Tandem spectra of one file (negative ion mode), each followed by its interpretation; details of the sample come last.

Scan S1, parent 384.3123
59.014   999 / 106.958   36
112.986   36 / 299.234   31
Tentative composition C22H42NO4-. Energy setting: 27.5.
Annotated peaks: 59.014: C2H3O2-

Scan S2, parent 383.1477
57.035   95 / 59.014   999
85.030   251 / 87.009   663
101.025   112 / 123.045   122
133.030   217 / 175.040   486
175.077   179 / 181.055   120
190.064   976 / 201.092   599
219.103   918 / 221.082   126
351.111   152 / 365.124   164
Fragments with one fitting formula: 87.009 C3H3O3-, 85.030 C4H5O2-, 59.014 C2H3O2-, 57.035 C3H5O-. Ranked ion formulas (unconfirmed): C14H27N2O8S- (92% of fragment height). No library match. Energy setting: 27.5.

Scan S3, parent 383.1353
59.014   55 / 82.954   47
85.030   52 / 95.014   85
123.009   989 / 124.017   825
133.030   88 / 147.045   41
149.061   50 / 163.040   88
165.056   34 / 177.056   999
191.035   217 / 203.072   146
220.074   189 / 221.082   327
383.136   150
Neutral losses: C6H10O5 to 221.082, C6H12O6 to 203.072. Ranked ion formulas (unconfirmed): C18H23O9- (97% of fragment height); C19H27O4S2- (97% of fragment height). Top candidate: [M-H]- of C18H24O9. If C18H23O9-: peaks explained: 221.082 C12H13O4-, 203.072 C12H11O3-, 191.035 C10H7O4-, 177.056 C10H9O3-, 163.040 C9H7O3-, 149.061 C9H9O2-, 147.045 C9H7O2-, 133.030 C8H5O2-, 95.014 C5H3O2-, 85.030 C4H5O2-, 59.014 C2H3O2-. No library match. Energy setting: 27.5.

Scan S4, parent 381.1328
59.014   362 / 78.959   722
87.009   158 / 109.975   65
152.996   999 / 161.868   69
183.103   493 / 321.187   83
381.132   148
Ranked ion formulas (unconfirmed): C15H26O9P- (82% of fragment height); C16H22N4O5P- (82% of fragment height). If C15H26O9P-: peaks explained: 183.103 C10H15O3-, 152.996 C3H6O5P-, 87.009 C3H3O3-, 78.959 O3P-, 59.014 C2H3O2-. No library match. Energy setting: 27.5.

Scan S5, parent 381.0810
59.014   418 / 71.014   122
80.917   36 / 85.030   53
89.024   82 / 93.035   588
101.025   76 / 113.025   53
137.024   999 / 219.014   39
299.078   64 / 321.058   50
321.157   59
Fragments with one fitting formula: 113.025 C5H5O3-, 101.025 C4H5O3-, 93.035 C6H5O-, 89.024 C3H5O3-, 85.030 C4H5O2-, 71.014 C3H3O2-, 59.014 C2H3O2-. Often a marker: 93.035 (phenolate); isomers are possible. Ranked ion formulas (unconfirmed): C17H17O10- (85% of fragment height); C11H18N4O9P- (89% of fragment height). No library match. Energy setting: 27.5.

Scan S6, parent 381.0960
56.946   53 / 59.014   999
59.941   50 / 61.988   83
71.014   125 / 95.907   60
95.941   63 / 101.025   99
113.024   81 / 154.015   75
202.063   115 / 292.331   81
Tentative composition C15H22ClO9-. Energy setting: 27.5.
Annotated peaks: 59.014: C2H3O2- | 71.014: C3H3O2- | 101.025: C4H5O3- | 113.024: C5H5O3- | 202.063: C12H10O3-•
Structure candidates for C15H23ClO9 [M-H]-, most likely first: OCC1OC(OC2OC=CC3C(O)CC(O)(CCl)C23)C(O)C(O)C1O, p=0.11 | CC1(O)C(Cl)CC2(O)C=COC(OC3OC(CO)C(O)C(O)C3O)C21, p=0.05 | something else, p=0.84

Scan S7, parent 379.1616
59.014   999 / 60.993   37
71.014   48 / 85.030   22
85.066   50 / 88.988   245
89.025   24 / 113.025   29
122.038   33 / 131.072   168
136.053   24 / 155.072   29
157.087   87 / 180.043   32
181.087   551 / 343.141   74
Likely formula C16H28O10 ([M-H]-, ion C16H27O10-). Energy setting: 27.5.
Annotated peaks: 59.014: C2H3O2- | 71.014: C3H3O2- | 85.066: C5H9O- | 88.988: C2HO4- | 131.072: C6H11O3- | 157.087: C8H13O3- | 181.087: C10H13O3- | 343.141: C16H23O8-

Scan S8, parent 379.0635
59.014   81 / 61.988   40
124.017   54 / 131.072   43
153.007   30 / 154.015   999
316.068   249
Fragments with one fitting formula: 154.015 C6H4NO4-, 59.014 C2H3O2-. Ranked ion formulas (unconfirmed): C12H15N2O12- (100% of fragment height); C13H19N2O7S2- (100% of fragment height); C16H16ClN4O3S- (100% of fragment height). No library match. Energy setting: 27.5.

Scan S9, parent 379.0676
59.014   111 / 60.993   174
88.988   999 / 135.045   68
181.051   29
Ranked ion formulas (unconfirmed): C17H15O10- (100% of fragment height); C18H19O5S2- (100% of fragment height). Top candidate: [M-H]- of C17H16O10. If C17H15O10-: fragments: 135.045 C8H7O2-, 88.988 C2HO4-, 60.993 CHO3-, 59.014 C2H3O2-. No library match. Energy setting: 27.5.

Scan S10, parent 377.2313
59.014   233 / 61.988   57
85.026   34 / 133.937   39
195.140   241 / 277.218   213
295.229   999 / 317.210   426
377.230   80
Neutral losses: C2H4O2 to 317.210. Fragments with one fitting formula: 59.014 C2H3O2-. Formula: undetermined. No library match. Energy setting: 27.5.

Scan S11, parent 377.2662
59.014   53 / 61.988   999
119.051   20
Fragments with one fitting formula: 59.014 C2H3O2-. Ranked ion formulas (unconfirmed): C18H37N2O6- (100% of fragment height). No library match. Energy setting: 27.5.

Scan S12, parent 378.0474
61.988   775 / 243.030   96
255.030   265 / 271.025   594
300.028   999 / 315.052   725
Ranked ion formulas (unconfirmed): C16H12NO10- (98% of fragment height); C17H16NO5S2- (98% of fragment height). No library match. Energy setting: 27.5.

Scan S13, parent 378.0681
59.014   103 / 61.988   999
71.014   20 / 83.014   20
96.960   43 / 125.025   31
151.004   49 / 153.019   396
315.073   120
Ranked ion formulas (unconfirmed): C13H16NO12- (94% of fragment height); C14H20NO7S2- (100% of fragment height). If C13H16NO12-: assigned ions: 153.019 C7H5O4-, 59.014 C2H3O2-. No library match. Energy setting: 27.5.

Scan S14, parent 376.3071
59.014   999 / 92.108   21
Tentative composition C20H42NO5-. Energy setting: 27.5.
Annotated peaks: 59.014: C2H3O2-
Structure candidates for C20H43NO5 [M-H]-, most likely first: 6-(tetradecylamino)hexane-1,2,3,4,5-pentol, CCCCCCCCCCCCCCNCC(O)C(O)C(O)C(O)CO, p=0.14 | something else, p=0.86

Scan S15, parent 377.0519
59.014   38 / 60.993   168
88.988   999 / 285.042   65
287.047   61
Tentative composition C17H13O10-. Energy setting: 27.5.
Annotated peaks: 60.993: CHO3- | 88.988: C2HO4-

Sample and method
Organism listed for the study: Cercis glabra
Mass spectrometer: Q Exactive
Dataset: Reference metabolome of Cercis glabra, several tissues, redundant spectra removed
